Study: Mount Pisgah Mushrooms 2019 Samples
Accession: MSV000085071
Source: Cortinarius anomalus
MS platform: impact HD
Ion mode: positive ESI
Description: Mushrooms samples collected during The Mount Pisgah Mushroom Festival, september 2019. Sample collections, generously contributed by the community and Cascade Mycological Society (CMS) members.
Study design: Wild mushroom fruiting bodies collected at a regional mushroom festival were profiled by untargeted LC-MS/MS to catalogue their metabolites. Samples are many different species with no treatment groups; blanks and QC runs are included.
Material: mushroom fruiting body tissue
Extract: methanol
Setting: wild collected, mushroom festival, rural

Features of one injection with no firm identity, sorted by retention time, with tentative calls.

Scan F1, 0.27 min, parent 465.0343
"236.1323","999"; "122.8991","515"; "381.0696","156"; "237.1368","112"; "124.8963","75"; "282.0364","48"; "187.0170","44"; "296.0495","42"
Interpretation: Likely inorganic or metal-containing ion. This scan alone may not settle the call. (p = 0.52)

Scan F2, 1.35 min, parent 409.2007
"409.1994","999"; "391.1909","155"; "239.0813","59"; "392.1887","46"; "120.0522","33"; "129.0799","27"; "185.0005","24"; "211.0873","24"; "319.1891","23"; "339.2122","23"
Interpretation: Best ion formula, uncertain: C23H30NaO5+. This scan alone may not settle the call.

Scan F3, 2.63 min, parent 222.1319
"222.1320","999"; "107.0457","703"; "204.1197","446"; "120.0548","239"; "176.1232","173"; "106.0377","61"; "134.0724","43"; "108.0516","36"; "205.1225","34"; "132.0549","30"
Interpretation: Mass differences fit H2O to 204.1197.

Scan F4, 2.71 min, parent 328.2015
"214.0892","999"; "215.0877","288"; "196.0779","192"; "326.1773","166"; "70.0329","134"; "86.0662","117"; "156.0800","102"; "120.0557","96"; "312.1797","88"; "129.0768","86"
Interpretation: Low-mass fragments fit 156.0800 C11H10N+.

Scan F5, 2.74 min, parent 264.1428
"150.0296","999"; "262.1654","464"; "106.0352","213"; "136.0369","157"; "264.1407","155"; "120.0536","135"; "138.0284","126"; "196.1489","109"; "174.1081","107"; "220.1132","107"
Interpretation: Not annotated.

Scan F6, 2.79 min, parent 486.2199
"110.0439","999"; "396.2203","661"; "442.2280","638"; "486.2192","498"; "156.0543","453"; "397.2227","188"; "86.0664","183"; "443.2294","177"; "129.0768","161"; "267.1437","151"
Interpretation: Mass differences fit CO2 to 442.2280.

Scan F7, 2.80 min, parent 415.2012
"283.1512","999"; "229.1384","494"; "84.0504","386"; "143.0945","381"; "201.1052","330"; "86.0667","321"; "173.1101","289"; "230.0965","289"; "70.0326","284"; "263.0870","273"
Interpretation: Not annotated.

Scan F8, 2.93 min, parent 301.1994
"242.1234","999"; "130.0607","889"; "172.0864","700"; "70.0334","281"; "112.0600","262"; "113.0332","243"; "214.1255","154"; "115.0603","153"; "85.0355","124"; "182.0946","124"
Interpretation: Not annotated.

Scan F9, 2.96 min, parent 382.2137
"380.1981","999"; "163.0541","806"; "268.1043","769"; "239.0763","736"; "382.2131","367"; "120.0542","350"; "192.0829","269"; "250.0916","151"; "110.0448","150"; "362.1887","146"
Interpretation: Unassigned.

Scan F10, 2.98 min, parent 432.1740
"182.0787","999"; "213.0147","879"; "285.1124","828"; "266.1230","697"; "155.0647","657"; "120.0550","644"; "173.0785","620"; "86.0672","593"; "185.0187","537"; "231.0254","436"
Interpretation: Low-mass fragments fit 120.0550 C6H6N3+.

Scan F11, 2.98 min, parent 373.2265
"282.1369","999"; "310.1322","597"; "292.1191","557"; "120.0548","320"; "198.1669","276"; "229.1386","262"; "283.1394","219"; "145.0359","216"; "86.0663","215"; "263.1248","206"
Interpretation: Low-mass fragments fit 120.0548 C6H6N3+.

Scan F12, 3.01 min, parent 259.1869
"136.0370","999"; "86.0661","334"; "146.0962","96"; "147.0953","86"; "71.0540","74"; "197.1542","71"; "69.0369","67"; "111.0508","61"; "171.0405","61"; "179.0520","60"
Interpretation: Not annotated.

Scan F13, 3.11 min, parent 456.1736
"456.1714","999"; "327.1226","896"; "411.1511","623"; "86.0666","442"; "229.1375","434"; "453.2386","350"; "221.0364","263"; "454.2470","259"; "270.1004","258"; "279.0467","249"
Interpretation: Mass differences fit CH3NO to 411.1511.

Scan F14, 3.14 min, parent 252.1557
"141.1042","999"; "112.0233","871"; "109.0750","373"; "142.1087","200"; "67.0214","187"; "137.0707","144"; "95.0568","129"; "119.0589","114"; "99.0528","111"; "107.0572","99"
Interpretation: Not annotated.

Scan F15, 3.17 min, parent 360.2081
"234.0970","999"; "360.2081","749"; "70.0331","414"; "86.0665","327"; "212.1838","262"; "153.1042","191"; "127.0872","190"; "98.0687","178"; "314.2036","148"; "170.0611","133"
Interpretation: Low-mass fragments fit 127.0872 C6H11N2O+.

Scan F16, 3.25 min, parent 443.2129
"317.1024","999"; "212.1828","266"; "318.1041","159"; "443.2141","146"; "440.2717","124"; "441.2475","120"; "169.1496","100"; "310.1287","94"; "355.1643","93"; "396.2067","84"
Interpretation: No annotation.

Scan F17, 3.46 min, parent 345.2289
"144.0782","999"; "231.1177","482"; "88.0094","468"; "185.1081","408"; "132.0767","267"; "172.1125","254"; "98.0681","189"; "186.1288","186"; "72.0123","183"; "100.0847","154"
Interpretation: Low-mass fragments fit 172.1125 C12H14N+.

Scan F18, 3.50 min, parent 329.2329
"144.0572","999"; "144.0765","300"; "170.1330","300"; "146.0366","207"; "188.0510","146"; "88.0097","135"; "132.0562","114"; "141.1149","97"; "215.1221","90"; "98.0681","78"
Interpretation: Unassigned.

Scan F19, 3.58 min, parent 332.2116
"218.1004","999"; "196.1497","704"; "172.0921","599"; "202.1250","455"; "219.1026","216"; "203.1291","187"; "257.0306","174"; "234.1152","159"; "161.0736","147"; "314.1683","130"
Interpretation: Unknown.

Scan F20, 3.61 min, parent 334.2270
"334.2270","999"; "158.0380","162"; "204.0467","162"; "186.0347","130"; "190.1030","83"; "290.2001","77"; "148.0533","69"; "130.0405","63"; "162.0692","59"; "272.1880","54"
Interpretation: Not annotated.

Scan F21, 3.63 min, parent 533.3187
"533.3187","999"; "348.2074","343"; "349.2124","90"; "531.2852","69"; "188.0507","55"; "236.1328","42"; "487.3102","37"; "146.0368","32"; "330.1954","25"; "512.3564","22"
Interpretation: Mass differences fit CH2O2 to 487.3102.

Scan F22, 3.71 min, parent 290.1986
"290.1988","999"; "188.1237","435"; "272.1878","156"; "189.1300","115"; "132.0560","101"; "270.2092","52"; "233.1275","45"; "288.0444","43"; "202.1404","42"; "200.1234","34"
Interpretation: Mass differences fit H2O to 272.1878.

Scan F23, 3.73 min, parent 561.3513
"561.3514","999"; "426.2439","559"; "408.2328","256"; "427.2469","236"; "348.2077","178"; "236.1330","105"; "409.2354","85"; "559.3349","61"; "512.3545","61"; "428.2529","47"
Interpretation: Ranked ion formulas (unconfirmed): C27H53N4O4S2+, score 0.12.

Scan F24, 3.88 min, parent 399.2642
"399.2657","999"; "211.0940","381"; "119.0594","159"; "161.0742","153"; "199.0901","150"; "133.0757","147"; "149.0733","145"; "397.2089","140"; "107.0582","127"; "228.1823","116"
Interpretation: Low-mass fragments fit 133.0757 C8H9N2+.

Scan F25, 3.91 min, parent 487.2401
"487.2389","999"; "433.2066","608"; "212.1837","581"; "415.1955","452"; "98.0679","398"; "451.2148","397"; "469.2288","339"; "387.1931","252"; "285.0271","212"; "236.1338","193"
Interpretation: Mass differences fit H2O to 469.2288, 3 H2O to 433.2066.

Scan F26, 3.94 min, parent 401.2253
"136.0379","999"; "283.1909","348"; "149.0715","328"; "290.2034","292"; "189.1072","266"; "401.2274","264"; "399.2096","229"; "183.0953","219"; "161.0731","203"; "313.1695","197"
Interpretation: No confident match or formula.

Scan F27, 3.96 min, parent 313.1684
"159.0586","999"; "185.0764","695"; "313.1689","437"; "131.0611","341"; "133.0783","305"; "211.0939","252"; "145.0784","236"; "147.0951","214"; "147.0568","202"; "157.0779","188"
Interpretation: Unknown.

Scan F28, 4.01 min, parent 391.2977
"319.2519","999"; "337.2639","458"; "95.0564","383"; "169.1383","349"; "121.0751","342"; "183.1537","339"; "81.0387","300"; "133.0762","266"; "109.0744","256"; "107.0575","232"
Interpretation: Mass differences fit 3 H2O to 337.2639. Low-mass fragments fit 133.0762 C8H9N2+, 121.0751 C7H9N2+.

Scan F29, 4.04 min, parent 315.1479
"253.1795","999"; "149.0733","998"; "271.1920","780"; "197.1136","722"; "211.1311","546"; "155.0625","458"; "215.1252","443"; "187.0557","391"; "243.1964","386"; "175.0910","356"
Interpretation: No confident match or formula.

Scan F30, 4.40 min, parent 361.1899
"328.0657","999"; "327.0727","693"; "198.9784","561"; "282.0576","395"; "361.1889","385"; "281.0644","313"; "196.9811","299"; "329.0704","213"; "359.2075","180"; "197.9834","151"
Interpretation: Best ion formula, uncertain: C21H26N2NaO2+. This ion alone may not settle the call. Much of the strong signal is not assigned to this ion.

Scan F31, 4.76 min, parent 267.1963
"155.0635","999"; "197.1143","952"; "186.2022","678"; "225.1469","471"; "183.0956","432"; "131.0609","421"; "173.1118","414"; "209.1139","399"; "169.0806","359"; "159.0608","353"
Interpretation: Unknown.

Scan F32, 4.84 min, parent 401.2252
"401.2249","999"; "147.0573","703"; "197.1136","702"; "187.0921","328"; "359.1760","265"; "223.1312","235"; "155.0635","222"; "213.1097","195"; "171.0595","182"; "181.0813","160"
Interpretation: Mass differences fit C3H6 to 359.1760.

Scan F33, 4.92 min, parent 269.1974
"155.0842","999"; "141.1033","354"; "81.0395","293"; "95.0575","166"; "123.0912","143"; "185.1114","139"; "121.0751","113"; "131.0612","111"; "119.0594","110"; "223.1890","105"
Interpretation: Low-mass fragments fit 123.0912 C7H11N2+.

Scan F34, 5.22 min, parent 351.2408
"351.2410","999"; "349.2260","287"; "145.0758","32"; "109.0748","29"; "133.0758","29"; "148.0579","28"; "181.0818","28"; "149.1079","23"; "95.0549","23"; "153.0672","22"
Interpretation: Best ion formula, uncertain: C21H32N2NaO+. This ion alone may not settle the call.
